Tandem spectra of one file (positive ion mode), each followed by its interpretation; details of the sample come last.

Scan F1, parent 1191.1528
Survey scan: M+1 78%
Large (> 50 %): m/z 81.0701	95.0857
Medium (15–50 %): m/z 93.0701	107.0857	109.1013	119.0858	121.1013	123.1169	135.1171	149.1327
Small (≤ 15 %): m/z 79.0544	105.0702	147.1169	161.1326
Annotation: Low-mass fragments fit 161.1326 C12H17+, 149.1327 C11H17+, 147.1169 C11H15+, 123.1169 C9H15+, 119.0858 C9H11+, 109.1013 C8H13+, 107.0857 C8H11+, 105.0702 C8H9+, 95.0857 C7H11+, 93.0701 C7H9+, 81.0701 C6H9+, 79.0544 C6H7+. Elutes at 746 s. CE 30.

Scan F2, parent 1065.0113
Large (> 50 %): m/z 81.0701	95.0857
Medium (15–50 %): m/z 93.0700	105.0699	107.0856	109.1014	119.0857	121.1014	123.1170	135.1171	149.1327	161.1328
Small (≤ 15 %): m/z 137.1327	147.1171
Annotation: Low-mass fragments fit 161.1328 C12H17+, 149.1327 C11H17+, 147.1171 C11H15+, 137.1327 C10H17+, 123.1170 C9H15+, 119.0857 C9H11+, 109.1014 C8H13+, 107.0856 C8H11+, 105.0699 C8H9+, 95.0857 C7H11+, 93.0700 C7H9+, 81.0701 C6H9+. Elutes at 734 s. CE 30.

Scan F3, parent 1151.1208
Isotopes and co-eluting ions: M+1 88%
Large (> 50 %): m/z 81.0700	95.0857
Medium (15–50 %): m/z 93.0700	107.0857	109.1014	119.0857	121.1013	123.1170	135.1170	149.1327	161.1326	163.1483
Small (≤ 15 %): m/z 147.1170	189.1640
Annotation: Low-mass fragments fit 163.1483 C12H19+, 161.1326 C12H17+, 149.1327 C11H17+, 147.1170 C11H15+, 123.1170 C9H15+, 119.0857 C9H11+, 109.1014 C8H13+, 107.0857 C8H11+, 95.0857 C7H11+, 93.0700 C7H9+, 81.0700 C6H9+. Elutes at 745 s. CE 30.

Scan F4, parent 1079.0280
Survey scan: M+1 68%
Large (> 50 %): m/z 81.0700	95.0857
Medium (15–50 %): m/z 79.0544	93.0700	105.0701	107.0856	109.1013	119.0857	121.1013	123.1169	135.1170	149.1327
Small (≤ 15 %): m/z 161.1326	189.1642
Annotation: Low-mass fragments fit 161.1326 C12H17+, 149.1327 C11H17+, 123.1169 C9H15+, 119.0857 C9H11+, 109.1013 C8H13+, 107.0856 C8H11+, 105.0701 C8H9+, 95.0857 C7H11+, 93.0700 C7H9+, 81.0700 C6H9+, 79.0544 C6H7+. Elutes at 735 s. CE 30.

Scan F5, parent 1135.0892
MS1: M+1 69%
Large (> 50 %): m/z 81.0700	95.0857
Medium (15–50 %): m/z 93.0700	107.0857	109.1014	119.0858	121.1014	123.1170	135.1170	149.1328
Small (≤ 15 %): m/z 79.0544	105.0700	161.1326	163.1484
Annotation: Low-mass fragments fit 163.1484 C12H19+, 161.1326 C12H17+, 149.1328 C11H17+, 123.1170 C9H15+, 119.0858 C9H11+, 109.1014 C8H13+, 107.0857 C8H11+, 105.0700 C8H9+, 95.0857 C7H11+, 93.0700 C7H9+, 81.0700 C6H9+, 79.0544 C6H7+. Elutes at 741 s. CE 30.

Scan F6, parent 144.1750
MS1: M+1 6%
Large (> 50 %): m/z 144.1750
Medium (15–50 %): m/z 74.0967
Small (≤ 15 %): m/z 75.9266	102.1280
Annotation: Ion C9H22N+, likely [M+H]+ of C9H21N; structure open. Class: Organonitrogen compounds. Elutes at 758 s. CE 30.
Annotated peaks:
- 74.0967: C4H12N+
- 102.1280: C6H16N+
- 144.1750: C9H22N+ precursor
Possible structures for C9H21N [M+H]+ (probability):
- 26% Tripropylamine, CCCN(CCC)CCC
- 74% not listed

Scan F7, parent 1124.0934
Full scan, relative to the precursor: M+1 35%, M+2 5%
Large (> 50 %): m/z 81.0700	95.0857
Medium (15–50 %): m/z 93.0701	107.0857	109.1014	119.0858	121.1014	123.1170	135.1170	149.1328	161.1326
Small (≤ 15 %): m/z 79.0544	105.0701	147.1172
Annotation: Low-mass fragments fit 161.1326 C12H17+, 149.1328 C11H17+, 147.1172 C11H15+, 123.1170 C9H15+, 119.0858 C9H11+, 109.1014 C8H13+, 107.0857 C8H11+, 105.0701 C8H9+, 95.0857 C7H11+, 93.0701 C7H9+, 81.0700 C6H9+, 79.0544 C6H7+. Elutes at 743 s. CE 30.

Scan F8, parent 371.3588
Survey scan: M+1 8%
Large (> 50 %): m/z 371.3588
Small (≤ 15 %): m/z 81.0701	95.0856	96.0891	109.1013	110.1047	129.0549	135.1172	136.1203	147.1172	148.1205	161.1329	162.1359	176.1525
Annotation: Best ion formula, uncertain: C27H45+. The selected precursor is its M+2 isotope peak. Elutes at 742 s. CE 30.

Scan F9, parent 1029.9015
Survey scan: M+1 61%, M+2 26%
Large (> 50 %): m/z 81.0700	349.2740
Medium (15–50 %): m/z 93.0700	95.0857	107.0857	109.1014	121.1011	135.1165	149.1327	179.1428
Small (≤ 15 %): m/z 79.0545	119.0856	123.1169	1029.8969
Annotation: Low-mass fragments fit 149.1327 C11H17+, 123.1169 C9H15+, 119.0856 C9H11+, 109.1014 C8H13+, 107.0857 C8H11+, 95.0857 C7H11+, 93.0700 C7H9+, 81.0700 C6H9+, 79.0545 C6H7+. Elutes at 748 s. CE 30.

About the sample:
Organism: Arabidopsis thaliana
MS platform: Thermo Q Exactive HF hybrid Orbitrap
Method: lipidomics, CSH C18, positive mode
Material: plant tissue
Study: Arabidopsis Nit1 knockout metabolomics
Accession: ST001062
